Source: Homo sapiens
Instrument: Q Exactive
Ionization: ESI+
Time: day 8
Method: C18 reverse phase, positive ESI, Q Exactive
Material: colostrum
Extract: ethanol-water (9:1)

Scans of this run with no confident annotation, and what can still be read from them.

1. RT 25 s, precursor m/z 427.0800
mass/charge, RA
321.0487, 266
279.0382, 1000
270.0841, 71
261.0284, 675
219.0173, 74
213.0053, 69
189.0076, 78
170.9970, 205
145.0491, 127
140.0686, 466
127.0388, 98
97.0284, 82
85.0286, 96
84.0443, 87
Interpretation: Best ion formula, uncertain: C24H20NaO2S2+. This ion alone may not settle the call. Much of the strong signal is not assigned to this ion.

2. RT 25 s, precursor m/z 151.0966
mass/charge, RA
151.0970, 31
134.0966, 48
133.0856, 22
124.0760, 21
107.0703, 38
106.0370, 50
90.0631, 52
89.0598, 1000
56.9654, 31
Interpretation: Ion C6H15O4+, likely [M+H]+ of C6H14O4; structure open. A better scan would help confirm this. Confidence 0.87.
Possible structures for C6H14O4 [M+H]+ (probability): Triethylene glycol, OCCOCCOCCO 0.42 | other 0.58

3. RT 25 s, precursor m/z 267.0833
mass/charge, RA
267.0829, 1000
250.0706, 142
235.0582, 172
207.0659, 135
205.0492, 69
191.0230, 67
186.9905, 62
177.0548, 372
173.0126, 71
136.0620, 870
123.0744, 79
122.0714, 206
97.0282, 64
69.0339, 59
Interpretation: Mass differences fit CH4O to 235.0582. Best ion formula, uncertain: C11H16NaO6+. A better scan would help confirm this.

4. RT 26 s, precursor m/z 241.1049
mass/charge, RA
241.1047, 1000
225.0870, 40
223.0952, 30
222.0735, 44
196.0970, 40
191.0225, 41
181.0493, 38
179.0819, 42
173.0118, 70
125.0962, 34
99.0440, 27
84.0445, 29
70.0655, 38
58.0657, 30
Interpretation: Mass differences fit H2O to 223.0952. Small ions: 125.0962 C8H13O+, 99.0440 C5H7O2+, 84.0445 C4H6NO+, 70.0655 C4H8N+, 58.0657 C3H8N+. Often a marker: 84.0445 (glutamate or glutamine fragment), 70.0655 (proline immonium); isomers are possible. No confident formula. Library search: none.

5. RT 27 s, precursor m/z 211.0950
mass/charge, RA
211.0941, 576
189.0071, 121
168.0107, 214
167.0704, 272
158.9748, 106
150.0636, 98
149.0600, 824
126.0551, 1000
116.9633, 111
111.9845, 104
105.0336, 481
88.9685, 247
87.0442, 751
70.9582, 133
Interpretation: Best ion formula, uncertain: C9H16NaO4+. This ion alone may not settle the call.

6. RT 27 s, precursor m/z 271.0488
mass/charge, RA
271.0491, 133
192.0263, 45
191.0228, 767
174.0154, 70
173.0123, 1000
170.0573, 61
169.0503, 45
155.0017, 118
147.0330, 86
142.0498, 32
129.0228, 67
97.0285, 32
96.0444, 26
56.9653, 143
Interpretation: Reads as metal adduct ion. Confidence 0.67.

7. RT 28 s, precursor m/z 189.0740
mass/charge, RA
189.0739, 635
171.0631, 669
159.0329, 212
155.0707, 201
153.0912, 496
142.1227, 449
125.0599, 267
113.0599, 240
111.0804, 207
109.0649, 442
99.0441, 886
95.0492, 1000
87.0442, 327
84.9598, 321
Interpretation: Mass differences fit H2O to 171.0631. Small ions: 125.0599 C7H9O2+, 113.0599 C6H9O2+, 111.0804 C7H11O+, 109.0649 C7H9O+, 99.0441 C5H7O2+, 95.0492 C6H7O+, 87.0442 C4H7O2+. No confident formula. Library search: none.

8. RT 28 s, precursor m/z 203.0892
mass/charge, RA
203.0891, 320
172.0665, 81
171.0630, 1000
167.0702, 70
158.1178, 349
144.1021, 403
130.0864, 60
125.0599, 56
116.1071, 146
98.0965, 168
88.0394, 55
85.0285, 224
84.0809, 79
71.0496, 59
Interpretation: Mass differences fit CH4O to 171.0630. Ion C7H16NaO5+, likely [M+Na]+ of C7H16O5; structure open. A better scan would help confirm this. Confidence 0.90.
Possible structures for C7H16O5 [M+Na]+ (probability): COC(CC(O)C(O)CO)OC (in silico) 0.07 | COC(OC)C(O)C(O)C(C)O (in silico) 0.04 | other 0.89

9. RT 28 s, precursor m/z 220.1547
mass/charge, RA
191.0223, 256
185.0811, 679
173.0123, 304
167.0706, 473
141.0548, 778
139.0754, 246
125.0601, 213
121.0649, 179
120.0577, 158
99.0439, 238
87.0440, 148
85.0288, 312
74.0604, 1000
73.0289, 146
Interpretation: Best ion formula, uncertain: C10H22NO4+. Confidence 0.59.

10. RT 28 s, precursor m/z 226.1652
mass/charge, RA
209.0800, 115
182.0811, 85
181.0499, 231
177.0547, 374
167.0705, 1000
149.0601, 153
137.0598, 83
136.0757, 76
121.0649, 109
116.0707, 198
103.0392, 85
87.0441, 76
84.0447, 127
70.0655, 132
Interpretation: Best ion formula, uncertain: C9H24NO5+. The call may need more than this one scan. Much of the strong signal is not assigned to this ion.

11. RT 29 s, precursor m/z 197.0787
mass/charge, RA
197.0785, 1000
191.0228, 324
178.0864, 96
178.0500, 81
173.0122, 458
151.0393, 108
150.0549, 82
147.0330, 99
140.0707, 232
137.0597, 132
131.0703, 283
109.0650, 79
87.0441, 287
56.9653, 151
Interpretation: Best ion formula, uncertain: C8H14NaO4+. A better scan would help confirm this.

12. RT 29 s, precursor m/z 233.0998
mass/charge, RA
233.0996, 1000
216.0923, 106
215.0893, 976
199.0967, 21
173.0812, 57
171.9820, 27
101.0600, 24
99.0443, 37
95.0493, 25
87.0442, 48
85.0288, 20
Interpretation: Mass differences fit H2O to 215.0893. Best ion formula, uncertain: C8H18NaO6+. Confidence 0.56.

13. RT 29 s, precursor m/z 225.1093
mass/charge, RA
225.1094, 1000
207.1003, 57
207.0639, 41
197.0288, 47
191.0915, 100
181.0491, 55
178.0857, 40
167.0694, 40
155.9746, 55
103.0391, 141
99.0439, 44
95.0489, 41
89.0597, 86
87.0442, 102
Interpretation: Small ions: 103.0391 C4H7O3+, 89.0597 C4H9O2+, 87.0442 C4H7O2+. Often a marker: 89.0597 (polyethylene glycol unit); isomers are possible. No confident formula. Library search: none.

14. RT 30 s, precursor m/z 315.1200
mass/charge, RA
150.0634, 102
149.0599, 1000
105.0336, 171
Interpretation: Candidate ion formulas, none certain: C13H19N2O7+, score 0.11. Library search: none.

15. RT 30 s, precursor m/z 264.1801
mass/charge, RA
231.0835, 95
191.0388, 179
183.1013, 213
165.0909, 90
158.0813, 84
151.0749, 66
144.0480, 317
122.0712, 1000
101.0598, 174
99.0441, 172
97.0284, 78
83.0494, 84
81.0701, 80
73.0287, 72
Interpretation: Best ion formula, uncertain: C12H26NO5+. This ion alone may not settle the call.

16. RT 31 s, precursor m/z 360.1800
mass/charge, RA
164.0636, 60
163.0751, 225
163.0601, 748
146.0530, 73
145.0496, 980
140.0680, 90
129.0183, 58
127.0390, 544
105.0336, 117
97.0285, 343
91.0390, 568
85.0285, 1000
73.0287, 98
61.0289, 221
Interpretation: Tentatively Di(propylene glycol) dibenzoate, CC(COCC(C)OC(=O)c1ccccc1)OC(=O)c1ccccc1 or a related isomer (C20H22O5, [M+NH4]+). A better scan would help confirm this. Confidence 0.55.
Possible structures for C20H22O5 [M+NH4]+ (probability): Di(propylene glycol) dibenzoate, CC(COCC(C)OC(=O)c1ccccc1)OC(=O)c1ccccc1 0.26 | 2-(2-benzoyloxypropoxy)propyl benzoate, CC(COC(=O)c1ccccc1)OCC(C)OC(=O)c1ccccc1 0.13 | 2-(1-benzoyloxypropan-2-yloxy)propyl benzoate, CC(COC(=O)c1ccccc1)OC(C)COC(=O)c1ccccc1 0.07 | 3-(3-benzoyloxypropoxy)propyl benzoate, O=C(OCCCOCCCOC(=O)c1ccccc1)c1ccccc1 0.04 | other 0.50

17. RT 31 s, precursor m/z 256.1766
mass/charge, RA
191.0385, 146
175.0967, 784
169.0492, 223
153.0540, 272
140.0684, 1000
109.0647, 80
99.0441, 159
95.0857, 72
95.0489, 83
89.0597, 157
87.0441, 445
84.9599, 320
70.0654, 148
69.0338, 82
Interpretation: Best ion formula, uncertain: C10H26NO6+. A better scan would help confirm this.

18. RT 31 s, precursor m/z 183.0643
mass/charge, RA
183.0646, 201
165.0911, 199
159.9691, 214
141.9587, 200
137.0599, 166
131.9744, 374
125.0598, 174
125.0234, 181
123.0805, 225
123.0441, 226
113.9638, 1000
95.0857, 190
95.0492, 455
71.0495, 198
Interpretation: Mass differences fit CH2O2 to 137.0599, C2H4O2 to 123.0441. Small ions: 125.0598 C7H9O2+, 125.0234 C6H5O3+, 123.0805 C8H11O+, 123.0441 C7H7O2+, 95.0857 C7H11+, 95.0492 C6H7O+, 71.0495 C4H7O+. No confident formula. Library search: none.

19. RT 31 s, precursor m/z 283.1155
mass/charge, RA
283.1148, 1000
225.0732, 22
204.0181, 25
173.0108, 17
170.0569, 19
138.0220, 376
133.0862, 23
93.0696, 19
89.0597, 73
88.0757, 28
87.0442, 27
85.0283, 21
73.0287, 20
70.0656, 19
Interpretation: Best ion formula, uncertain: C12H20NaO6+. A better scan would help confirm this.

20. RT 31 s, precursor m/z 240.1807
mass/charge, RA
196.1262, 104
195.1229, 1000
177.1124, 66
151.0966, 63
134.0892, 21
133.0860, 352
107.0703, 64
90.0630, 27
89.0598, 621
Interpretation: Mass differences fit C2H7N to 195.1229. Assigned ions: 195.1229 C8H19O5+, 177.1124 C8H17O4+, 107.0703 C4H11O3+, 89.0598 C4H9O2+. [M+NH4]+ of C10H22O5, probably 3,6,9,12-Tetraoxatetradecan-1-ol, CCOCCOCCOCCOCCO. Likely class: Organooxygen compounds. Confidence 0.73.
Possible structures for C10H22O5 [M+NH4]+ (probability): 3,6,9,12-Tetraoxatetradecan-1-ol, CCOCCOCCOCCOCCO 0.73 | other 0.27

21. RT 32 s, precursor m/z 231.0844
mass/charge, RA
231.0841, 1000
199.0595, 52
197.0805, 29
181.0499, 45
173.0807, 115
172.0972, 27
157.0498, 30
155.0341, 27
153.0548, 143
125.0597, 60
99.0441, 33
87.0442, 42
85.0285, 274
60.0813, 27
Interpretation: Ion C8H16NaO6+, likely [M+Na]+ of C8H16O6; structure open. A better scan would help confirm this. Confidence 0.86.

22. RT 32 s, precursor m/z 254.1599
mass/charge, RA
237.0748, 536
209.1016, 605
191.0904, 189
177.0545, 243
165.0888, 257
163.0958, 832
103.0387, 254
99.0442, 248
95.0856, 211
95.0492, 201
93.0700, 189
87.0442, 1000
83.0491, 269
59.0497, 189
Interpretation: Mass differences fit C2H7N to 209.1016, C3H9NO2 to 163.0958. Ion C10H24NO6+, likely [M+NH4]+ of C10H20O6; structure open. A better scan would help confirm this. Confidence 0.79.

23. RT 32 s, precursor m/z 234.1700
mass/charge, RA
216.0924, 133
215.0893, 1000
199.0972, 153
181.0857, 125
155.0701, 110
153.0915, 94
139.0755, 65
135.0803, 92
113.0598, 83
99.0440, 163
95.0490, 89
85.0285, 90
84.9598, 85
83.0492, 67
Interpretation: Assigned ions: 153.0915 C9H13O2+, 135.0803 C9H11O+, 113.0598 C6H9O2+, 99.0440 C5H7O2+, 95.0490 C6H7O+, 85.0285 C4H5O2+. Ion C11H24NO4+, likely [M+NH4]+ of C11H20O4; structure open. Much of the strong signal is not assigned to this ion.

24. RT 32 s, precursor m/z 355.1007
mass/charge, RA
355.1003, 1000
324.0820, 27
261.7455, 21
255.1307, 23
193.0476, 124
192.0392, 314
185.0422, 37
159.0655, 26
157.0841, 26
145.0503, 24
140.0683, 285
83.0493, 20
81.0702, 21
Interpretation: Mass differences fit C6H10O5 to 193.0476. Ion C14H20NaO9+, likely [M+Na]+ of C14H20O9; structure open. Confidence 0.83.
Possible structures for C14H20O9 [M+Na]+ (probability): Leonuriside A, COc1cc(O)cc(OC)c1OC1OC(CO)C(O)C(O)C1O 0.08 | Koaburaside, COc1cc(OC2OC(CO)C(O)C(O)C2O)cc(OC)c1O 0.05 | other 0.87

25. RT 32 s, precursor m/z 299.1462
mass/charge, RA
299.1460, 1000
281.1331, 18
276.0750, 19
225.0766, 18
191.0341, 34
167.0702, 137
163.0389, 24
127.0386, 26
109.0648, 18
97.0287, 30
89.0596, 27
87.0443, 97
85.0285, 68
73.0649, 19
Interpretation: Small ions: 109.0648 C7H9O+, 97.0287 C5H5O2+, 89.0596 C4H9O2+, 87.0443 C4H7O2+, 85.0285 C4H5O2+, 73.0649 C4H9O+. Often a marker: 89.0596 (polyethylene glycol unit); isomers are possible. No confident formula. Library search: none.

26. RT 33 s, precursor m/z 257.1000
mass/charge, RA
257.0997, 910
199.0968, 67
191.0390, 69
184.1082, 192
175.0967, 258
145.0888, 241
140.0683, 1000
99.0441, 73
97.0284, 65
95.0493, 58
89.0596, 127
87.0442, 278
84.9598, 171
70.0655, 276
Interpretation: Small ions: 99.0441 C5H7O2+, 97.0284 C5H5O2+, 95.0493 C6H7O+, 89.0596 C4H9O2+, 87.0442 C4H7O2+, 70.0655 C4H8N+. Often a marker: 70.0655 (proline immonium); isomers are possible. No confident formula. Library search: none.

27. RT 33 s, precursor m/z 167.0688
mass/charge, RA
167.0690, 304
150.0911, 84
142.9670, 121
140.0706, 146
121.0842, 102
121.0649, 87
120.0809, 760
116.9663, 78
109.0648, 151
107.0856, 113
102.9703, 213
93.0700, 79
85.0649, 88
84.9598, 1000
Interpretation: Small ions: 121.0649 C8H9O+, 109.0648 C7H9O+, 107.0856 C8H11+, 93.0700 C7H9+, 85.0649 C5H9O+. No confident formula. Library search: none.

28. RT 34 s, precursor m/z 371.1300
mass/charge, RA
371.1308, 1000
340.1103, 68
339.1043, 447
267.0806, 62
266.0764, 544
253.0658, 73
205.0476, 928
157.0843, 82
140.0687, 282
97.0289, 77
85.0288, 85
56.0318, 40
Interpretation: Mass differences fit CH4O to 339.1043. Small ions: 97.0289 C5H5O2+, 85.0288 C4H5O2+. No confident formula. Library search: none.

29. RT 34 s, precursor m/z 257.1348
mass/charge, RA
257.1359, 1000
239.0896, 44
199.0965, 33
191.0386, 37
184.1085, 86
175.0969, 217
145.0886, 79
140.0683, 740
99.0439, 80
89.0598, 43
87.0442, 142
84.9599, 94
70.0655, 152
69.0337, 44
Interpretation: Small ions: 89.0598 C4H9O2+, 87.0442 C4H7O2+. No confident formula. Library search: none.
